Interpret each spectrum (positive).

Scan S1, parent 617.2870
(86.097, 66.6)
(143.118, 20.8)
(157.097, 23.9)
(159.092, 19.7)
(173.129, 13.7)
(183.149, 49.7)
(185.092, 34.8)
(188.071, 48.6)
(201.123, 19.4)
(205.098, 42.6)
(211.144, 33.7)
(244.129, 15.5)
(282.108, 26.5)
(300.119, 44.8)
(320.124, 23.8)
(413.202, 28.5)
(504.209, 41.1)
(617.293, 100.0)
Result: By mass alone: 173.129 C8H17N2O2+, 159.092 C10H11N2+, 157.097 C7H13N2O2+, 86.097 C5H12N+. Often a marker: 159.092 (tryptophan immonium), 86.097 (leucine or isoleucine immonium); isomers are possible. No formula scored well. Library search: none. Observed at 5.0 min.

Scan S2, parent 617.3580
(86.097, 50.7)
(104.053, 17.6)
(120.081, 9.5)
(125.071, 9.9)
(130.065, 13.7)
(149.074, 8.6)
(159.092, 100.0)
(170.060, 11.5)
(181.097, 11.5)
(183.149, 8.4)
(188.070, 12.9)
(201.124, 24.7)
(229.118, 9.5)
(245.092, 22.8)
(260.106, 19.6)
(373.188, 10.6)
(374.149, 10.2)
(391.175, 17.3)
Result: By mass alone: 159.092 C10H11N2+, 130.065 C9H8N+, 125.071 C6H9N2O+, 120.081 C8H10N+, 86.097 C5H12N+. Often a marker: 159.092 (tryptophan immonium), 86.097 (leucine or isoleucine immonium); isomers are possible. No formula scored well. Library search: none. Observed at 5.5 min.

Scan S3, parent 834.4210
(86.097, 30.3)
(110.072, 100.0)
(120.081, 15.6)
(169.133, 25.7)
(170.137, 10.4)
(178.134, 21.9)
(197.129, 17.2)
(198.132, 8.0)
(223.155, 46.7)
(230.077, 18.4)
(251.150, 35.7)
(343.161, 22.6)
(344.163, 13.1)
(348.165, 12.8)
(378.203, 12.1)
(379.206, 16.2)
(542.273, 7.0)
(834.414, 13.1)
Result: By mass alone: 120.081 C8H10N+, 110.072 C5H8N3+, 86.097 C5H12N+. Often a marker: 120.081 (phenylalanine immonium), 110.072 (histidine immonium); isomers are possible. No formula scored well. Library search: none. Observed at 5.3 min.

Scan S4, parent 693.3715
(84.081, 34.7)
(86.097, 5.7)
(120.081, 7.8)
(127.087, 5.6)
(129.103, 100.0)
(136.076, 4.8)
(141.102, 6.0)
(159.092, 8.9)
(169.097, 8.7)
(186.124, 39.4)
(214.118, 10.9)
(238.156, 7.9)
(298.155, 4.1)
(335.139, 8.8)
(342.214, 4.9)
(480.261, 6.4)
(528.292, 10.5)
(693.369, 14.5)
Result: By mass alone: 159.092 C10H11N2+, 141.102 C7H13N2O+, 129.103 C6H13N2O+, 120.081 C8H10N+, 86.097 C5H12N+, 84.081 C5H10N+. Often a marker: 84.081 (lysine or pipecolate immonium); isomers are possible. No formula scored well. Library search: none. Observed at 5.0 min.

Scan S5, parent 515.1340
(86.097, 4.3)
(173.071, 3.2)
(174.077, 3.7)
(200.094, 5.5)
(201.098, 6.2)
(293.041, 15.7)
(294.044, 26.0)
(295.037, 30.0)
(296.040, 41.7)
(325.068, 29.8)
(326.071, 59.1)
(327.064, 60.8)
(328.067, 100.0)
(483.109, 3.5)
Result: Candidate ion formulas, none certain: C21H27N2O11S+ (95% of fragment height). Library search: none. Observed at 5.4 min.

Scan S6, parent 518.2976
(86.097, 48.3) = C5H12N+
(130.066, 26.4) = C9H8N+
(132.081, 6.3) = C9H10N+
(144.081, 10.3) = C10H10N+
(159.092, 37.5) = C10H11N2+
(170.060, 9.4) = C11H8NO+
(187.087, 16.5) = C11H11N2O+
(198.127, 9.0)
(199.180, 8.3) = C11H23N2O+
(200.144, 29.7) = C14H18N+
(210.128, 6.7) = C15H16N+
(219.134, 18.5) = C9H19N2O4+
(227.154, 14.9) = C15H19N2+
(255.149, 64.3) = C16H19N2O+
(272.176, 100.0) = C16H22N3O+
(283.144, 9.3) = C17H19N2O2+
(300.171, 68.9) = C17H22N3O2+
(413.255, 10.5) = C23H33N4O3+ (C3H7NO3 lost)
Result: Ion C26H40N5O6+, likely [M+H]+ of C26H39N5O6; structure open. Confidence 0.90. Observed at 5.4 min.

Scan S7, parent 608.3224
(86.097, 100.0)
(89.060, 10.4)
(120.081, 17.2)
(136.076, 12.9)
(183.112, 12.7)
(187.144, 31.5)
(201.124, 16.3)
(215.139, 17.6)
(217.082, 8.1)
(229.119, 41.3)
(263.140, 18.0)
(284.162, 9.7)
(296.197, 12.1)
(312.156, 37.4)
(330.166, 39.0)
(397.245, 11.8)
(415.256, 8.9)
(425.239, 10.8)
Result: By mass alone: 136.076 C8H10NO+, 120.081 C8H10N+, 89.060 C4H9O2+, 86.097 C5H12N+. Often a marker: 120.081 (phenylalanine immonium), 86.097 (leucine or isoleucine immonium); isomers are possible. No formula scored well. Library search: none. Observed at 5.4 min.

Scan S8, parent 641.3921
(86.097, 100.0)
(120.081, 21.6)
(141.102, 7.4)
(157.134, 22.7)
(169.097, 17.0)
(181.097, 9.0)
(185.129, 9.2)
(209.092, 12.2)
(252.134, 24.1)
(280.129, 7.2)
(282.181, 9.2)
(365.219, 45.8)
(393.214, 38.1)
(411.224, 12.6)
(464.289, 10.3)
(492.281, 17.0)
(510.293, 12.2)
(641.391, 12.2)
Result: By mass alone: 120.081 C8H10N+, 86.097 C5H12N+. Often a marker: 120.081 (phenylalanine immonium), 86.097 (leucine or isoleucine immonium); isomers are possible. No formula scored well. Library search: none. Observed at 5.3 min.

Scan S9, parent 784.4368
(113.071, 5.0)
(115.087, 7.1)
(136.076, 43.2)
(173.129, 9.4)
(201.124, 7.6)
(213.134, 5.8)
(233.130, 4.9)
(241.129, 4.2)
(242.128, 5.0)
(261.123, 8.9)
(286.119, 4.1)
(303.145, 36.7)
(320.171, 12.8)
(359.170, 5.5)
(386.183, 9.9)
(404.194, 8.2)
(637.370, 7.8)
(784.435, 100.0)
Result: By mass alone: 115.087 C5H11N2O+, 113.071 C5H9N2O+. No formula scored well. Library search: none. Observed at 4.8 min.

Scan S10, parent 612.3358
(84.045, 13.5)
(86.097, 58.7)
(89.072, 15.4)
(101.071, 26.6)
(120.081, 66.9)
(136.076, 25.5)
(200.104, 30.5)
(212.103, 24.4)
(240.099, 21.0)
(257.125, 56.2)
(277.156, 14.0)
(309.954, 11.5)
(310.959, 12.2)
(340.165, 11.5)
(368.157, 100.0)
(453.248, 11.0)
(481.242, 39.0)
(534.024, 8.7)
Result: By mass alone: 136.076 C8H10NO+, 120.081 C8H10N+, 101.071 C4H9N2O+, 89.072 C3H9N2O+, 86.097 C5H12N+, 84.045 C4H6NO+. Often a marker: 136.076 (tyrosine immonium), 120.081 (phenylalanine immonium), 86.097 (leucine or isoleucine immonium); isomers are possible. No formula scored well. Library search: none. Observed at 5.4 min.

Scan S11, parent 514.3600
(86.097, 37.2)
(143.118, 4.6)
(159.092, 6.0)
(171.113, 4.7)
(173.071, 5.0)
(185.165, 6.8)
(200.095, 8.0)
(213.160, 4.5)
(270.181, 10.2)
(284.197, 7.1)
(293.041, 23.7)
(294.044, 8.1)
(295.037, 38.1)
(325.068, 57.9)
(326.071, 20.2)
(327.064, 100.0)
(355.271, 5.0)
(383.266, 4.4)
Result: Composition C25H48N5O6+; not identified further. This scan alone may not settle the call. Some main peaks are unassigned, so the spectrum may be mixed. Observed at 5.4 min.

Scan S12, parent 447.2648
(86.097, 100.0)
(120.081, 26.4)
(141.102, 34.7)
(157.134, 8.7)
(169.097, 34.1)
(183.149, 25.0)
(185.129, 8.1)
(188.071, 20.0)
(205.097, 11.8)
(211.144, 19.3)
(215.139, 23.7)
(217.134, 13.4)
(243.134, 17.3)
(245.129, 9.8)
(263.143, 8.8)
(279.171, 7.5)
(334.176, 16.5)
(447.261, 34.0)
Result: Candidate ion formulas, none certain: C28H35N2O3+ (84% of fragment height). Top candidate: [M+H]+ of C28H34N2O3. If C28H35N2O3+: assigned ions: 279.171 C15H23N2O3+, 263.143 C19H19O+, 245.129 C14H17N2O2+, 217.134 C13H17N2O+, 215.139 C10H19N2O3+, 211.144 C11H19N2O2+, 205.097 C11H13N2O2+, 188.071 C11H10NO2+, 185.129 C9H17N2O2+, 183.149 C10H19N2O+, 169.097 C8H13N2O2+, 157.134 C8H17N2O+, 141.102 C7H13N2O+, 120.081 C8H10N+, 86.097 C5H12N+. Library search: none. Observed at 5.0 min.

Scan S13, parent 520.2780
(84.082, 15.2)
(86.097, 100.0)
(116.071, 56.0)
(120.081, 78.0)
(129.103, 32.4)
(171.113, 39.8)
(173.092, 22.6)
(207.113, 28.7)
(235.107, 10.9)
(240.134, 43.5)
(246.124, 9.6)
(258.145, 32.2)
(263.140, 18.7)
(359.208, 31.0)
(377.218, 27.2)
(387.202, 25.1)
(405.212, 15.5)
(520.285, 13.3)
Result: Candidate ion formulas, none certain: C23H43N3O8P+ (97% of fragment height); C25H38N5O7+ (96% of fragment height). Top candidate: [M+H]+ of C23H42N3O8P. If C23H43N3O8P+: peaks explained: 263.140 C14H19N2O3+, 258.145 C11H20N3O4+, 246.124 C13H16N3O2+, 240.134 C11H18N3O3+, 207.113 C11H15N2O2+, 173.092 C7H13N2O3+, 171.113 C8H15N2O2+, 129.103 C6H13N2O+, 120.081 C8H10N+, 116.071 C5H10NO2+, 86.097 C5H12N+, 84.082 C5H10N+. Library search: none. Observed at 4.8 min.

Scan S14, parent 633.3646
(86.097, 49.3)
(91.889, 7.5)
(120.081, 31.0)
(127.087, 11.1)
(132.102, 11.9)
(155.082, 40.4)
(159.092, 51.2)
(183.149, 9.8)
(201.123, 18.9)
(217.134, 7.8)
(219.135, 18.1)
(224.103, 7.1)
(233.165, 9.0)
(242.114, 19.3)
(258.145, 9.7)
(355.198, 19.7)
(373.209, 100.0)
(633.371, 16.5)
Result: By mass alone: 159.092 C10H11N2+, 132.102 C6H14NO2+, 127.087 C6H11N2O+, 120.081 C8H10N+, 86.097 C5H12N+. Often a marker: 159.092 (tryptophan immonium), 120.081 (phenylalanine immonium), 86.097 (leucine or isoleucine immonium); isomers are possible. No formula scored well. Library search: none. Observed at 5.2 min.

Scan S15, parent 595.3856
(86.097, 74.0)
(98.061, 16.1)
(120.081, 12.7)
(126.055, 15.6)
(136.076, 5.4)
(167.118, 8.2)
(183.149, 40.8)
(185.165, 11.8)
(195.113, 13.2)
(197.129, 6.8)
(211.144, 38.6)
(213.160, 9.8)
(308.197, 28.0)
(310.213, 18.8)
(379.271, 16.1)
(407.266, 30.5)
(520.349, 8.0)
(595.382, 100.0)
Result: By mass alone: 126.055 C6H8NO2+, 120.081 C8H10N+, 98.061 C5H8NO+, 86.097 C5H12N+. Often a marker: 120.081 (phenylalanine immonium), 86.097 (leucine or isoleucine immonium); isomers are possible. No formula scored well. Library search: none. Observed at 4.9 min.

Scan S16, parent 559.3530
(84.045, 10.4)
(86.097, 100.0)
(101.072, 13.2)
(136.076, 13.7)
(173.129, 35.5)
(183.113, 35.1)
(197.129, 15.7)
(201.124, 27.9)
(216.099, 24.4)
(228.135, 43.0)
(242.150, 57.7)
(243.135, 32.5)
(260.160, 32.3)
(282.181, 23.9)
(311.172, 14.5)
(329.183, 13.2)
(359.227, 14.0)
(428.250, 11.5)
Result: By mass alone: 136.076 C8H10NO+, 101.072 C4H9N2O+, 86.097 C5H12N+, 84.045 C4H6NO+. Often a marker: 86.097 (leucine or isoleucine immonium); isomers are possible. No formula scored well. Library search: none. Observed at 4.8 min.

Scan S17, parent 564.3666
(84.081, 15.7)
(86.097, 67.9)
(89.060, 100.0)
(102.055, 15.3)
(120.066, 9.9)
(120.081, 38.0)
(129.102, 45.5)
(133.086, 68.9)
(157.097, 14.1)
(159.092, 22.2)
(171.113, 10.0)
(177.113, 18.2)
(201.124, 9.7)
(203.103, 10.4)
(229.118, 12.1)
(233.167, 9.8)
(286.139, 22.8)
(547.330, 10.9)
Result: By mass alone: 171.113 C8H15N2O2+, 159.092 C10H11N2+, 157.097 C7H13N2O2+, 133.086 C6H13O3+, 129.102 C6H13N2O+, 120.081 C8H10N+, 120.066 C4H10NO3+, 102.055 C4H8NO2+, 89.060 C4H9O2+, 86.097 C5H12N+, 84.081 C5H10N+. Often a marker: 159.092 (tryptophan immonium), 133.086 (polyethylene glycol unit), 120.081 (phenylalanine immonium); isomers are possible. No formula scored well. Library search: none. Observed at 5.2 min.

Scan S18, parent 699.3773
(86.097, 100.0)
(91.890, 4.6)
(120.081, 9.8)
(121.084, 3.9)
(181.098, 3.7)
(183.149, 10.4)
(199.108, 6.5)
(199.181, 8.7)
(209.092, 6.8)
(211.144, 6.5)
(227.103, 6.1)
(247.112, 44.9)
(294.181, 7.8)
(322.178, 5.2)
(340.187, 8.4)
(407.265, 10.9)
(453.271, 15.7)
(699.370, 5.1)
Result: By mass alone: 120.081 C8H10N+, 86.097 C5H12N+. Often a marker: 86.097 (leucine or isoleucine immonium); isomers are possible. No formula scored well. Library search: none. Observed at 5.3 min.

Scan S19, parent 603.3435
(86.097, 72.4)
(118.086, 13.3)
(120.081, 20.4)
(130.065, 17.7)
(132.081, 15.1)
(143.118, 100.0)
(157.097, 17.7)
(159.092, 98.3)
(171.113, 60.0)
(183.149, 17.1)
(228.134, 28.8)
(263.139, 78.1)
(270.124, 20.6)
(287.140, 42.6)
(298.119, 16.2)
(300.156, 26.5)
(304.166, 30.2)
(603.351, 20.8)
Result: By mass alone: 159.092 C10H11N2+, 157.097 C7H13N2O2+, 132.081 C9H10N+, 130.065 C9H8N+, 120.081 C8H10N+, 118.086 C5H12NO2+, 86.097 C5H12N+. Often a marker: 159.092 (tryptophan immonium), 130.065 (indole methylene), 120.081 (phenylalanine immonium); isomers are possible. No formula scored well. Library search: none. Observed at 5.3 min.

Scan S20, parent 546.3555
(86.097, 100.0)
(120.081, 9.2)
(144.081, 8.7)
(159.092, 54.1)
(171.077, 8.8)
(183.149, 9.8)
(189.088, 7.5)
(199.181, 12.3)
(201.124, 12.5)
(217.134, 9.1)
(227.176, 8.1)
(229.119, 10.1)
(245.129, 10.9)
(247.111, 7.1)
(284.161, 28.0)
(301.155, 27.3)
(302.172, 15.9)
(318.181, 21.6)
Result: By mass alone: 171.077 C7H11N2O3+, 159.092 C10H11N2+, 144.081 C10H10N+, 120.081 C8H10N+, 86.097 C5H12N+. Often a marker: 159.092 (tryptophan immonium), 86.097 (leucine or isoleucine immonium); isomers are possible. No formula scored well. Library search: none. Observed at 5.3 min.

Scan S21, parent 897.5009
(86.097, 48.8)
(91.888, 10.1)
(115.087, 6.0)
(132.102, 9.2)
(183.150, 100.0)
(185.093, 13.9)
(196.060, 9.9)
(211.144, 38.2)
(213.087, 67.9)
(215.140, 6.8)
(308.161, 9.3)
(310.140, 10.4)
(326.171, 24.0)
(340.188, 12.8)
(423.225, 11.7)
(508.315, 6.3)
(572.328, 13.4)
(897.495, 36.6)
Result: By mass alone: 132.102 C6H14NO2+, 115.087 C5H11N2O+, 86.097 C5H12N+. Often a marker: 86.097 (leucine or isoleucine immonium); isomers are possible. No formula scored well. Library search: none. Observed at 5.4 min.

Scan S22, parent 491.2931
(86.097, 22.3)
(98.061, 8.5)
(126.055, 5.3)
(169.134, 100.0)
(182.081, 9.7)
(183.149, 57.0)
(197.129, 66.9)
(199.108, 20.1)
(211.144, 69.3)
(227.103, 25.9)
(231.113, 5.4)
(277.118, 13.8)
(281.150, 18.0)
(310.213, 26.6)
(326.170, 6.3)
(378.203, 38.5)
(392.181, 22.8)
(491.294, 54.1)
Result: By mass alone: 98.061 C5H8NO+, 86.097 C5H12N+. Often a marker: 86.097 (leucine or isoleucine immonium); isomers are possible. Candidate ion formulas, none certain: C27H43N2O4S+ (87% of fragment height). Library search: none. Observed at 4.7 min.

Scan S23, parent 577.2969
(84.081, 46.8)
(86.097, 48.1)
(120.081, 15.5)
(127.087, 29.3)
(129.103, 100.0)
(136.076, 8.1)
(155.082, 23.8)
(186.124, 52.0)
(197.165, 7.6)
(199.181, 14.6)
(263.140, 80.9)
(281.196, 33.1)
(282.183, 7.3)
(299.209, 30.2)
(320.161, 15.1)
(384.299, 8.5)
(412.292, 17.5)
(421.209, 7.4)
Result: By mass alone: 129.103 C6H13N2O+, 127.087 C6H11N2O+, 120.081 C8H10N+, 86.097 C5H12N+, 84.081 C5H10N+. Often a marker: 120.081 (phenylalanine immonium), 86.097 (leucine or isoleucine immonium), 84.081 (lysine or pipecolate immonium); isomers are possible. No formula scored well. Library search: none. Observed at 4.7 min.

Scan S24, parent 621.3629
(86.097, 42.9) = C5H12N+
(91.889, 6.3)
(120.081, 100.0) = C8H10N+
(129.102, 13.0) = C6H13N2O+
(136.076, 14.8) = C8H10NO+
(157.097, 7.3) = C7H13N2O2+
(159.092, 6.8) = C10H11N2+
(185.165, 6.9) = C10H21N2O+
(213.160, 5.6) = C11H21N2O2+
(233.165, 19.1) = C14H21N2O+
(259.145, 12.4) = C15H19N2O2+
(261.160, 7.5) = C15H21N2O2+
(304.166, 39.7) = C16H22N3O3+
(389.257, 12.2)
(417.251, 20.8) = C22H33N4O4+
(488.323, 6.5)
(516.319, 8.2)
(621.358, 36.9)
Result: Tentative composition C35H49N4O6+. Confidence 0.51. Observed at 5.1 min.

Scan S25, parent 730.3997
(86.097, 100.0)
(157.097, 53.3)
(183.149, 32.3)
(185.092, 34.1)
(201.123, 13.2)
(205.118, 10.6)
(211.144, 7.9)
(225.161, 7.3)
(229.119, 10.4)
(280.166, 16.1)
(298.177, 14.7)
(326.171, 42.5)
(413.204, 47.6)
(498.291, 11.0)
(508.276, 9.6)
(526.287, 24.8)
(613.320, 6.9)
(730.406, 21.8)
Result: By mass alone: 157.097 C7H13N2O2+, 86.097 C5H12N+. Often a marker: 86.097 (leucine or isoleucine immonium); isomers are possible. No formula scored well. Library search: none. Observed at 5.1 min.

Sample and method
Sample origin: Escherichia coli
MS platform: Q Exactive
Run details: method: with iron addition; material: culture extract; treatment: domoic acid; strain: Nissle
Data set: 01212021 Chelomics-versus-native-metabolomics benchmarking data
